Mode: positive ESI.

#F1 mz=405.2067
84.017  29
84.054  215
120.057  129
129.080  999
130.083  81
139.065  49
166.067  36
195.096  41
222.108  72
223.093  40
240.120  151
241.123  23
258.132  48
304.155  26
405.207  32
Likely magnesium adduct ion: MgC14H34N2O8Na+. Retention 2.0 min.

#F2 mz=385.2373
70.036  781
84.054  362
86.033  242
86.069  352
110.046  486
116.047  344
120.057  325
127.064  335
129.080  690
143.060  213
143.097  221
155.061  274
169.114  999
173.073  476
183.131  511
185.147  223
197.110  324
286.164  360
Not annotated. Retention 2.2 min.

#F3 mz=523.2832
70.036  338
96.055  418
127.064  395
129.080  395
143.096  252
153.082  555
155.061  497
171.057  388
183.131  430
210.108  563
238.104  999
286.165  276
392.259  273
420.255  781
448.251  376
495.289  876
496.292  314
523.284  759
Neutral losses: C2H5NO2 to 448.251. Retention 2.3 min.

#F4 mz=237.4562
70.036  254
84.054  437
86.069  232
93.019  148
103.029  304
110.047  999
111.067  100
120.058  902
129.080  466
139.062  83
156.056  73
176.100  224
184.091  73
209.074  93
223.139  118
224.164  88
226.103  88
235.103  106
Unknown. Retention 2.5 min.

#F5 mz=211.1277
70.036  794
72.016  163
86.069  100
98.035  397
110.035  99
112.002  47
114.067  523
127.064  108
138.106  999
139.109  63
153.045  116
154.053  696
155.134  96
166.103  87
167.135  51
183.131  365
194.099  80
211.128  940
Unknown. Retention 2.7 min.

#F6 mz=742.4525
127.064  187
155.061  475
183.131  784
211.128  999 C7H19N2O5+
231.156  350 C8H19N6O2+
284.128  251 C17H18NO3+
302.139  253
324.219  464 C19H26N5+
371.202  165
399.197  312 C27H27O3+
441.302  967
442.306  275
484.288  301 C21H38N7O6+
512.285  327 C24H40N4O8+•
597.376  201 C32H49N6O5+
625.371  359 C33H49N6O6+
626.374  174
742.452  430 precursor
Best ion formula, uncertain: C38H60N7O8+. The call may need more than this one scan. Retention 3.5 min.
Candidates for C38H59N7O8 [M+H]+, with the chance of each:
CCC(C)C(NC(=O)C(NC(=O)C1CCCN1C(=O)C(Cc1ccccc1)NC(=O)C1CCCN1C(=O)CN)C(C)CC)C(=O)NC(C(=O)O)C(C)C 0.11
CCC(C)C(NC(=O)C1CCCN1C(=O)C(Cc1ccccc1)NC(=O)C1CCCN1C(=O)CN)C(=O)NC(CC(C)C)C(=O)NC(C(=O)O)C(C)C 0.06
other 0.83

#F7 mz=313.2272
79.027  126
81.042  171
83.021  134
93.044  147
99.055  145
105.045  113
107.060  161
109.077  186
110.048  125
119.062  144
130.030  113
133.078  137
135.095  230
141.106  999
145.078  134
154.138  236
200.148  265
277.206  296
Neutral losses: 2 H2O to 277.206. By mass alone: 107.060 C6H7N2+, 105.045 C6H5N2+, 99.055 C4H7N2O+. Retention 4.1 min.

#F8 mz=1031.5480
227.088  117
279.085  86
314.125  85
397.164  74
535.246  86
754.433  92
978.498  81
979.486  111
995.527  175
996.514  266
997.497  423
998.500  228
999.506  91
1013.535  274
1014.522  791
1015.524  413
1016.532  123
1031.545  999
Neutral losses: H2O to 1013.535, 2 H2O to 995.527. Retention 4.1 min.

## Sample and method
Source: Staphylococcus sp.
MS platform: impact HD
Setting: human skin isolate
Material: culture extract of skin isolate
Medium: TSB
Extract: SPE HLB, 100% MeOH elution
Title: Human Skin Microbiome Isolates
MassIVE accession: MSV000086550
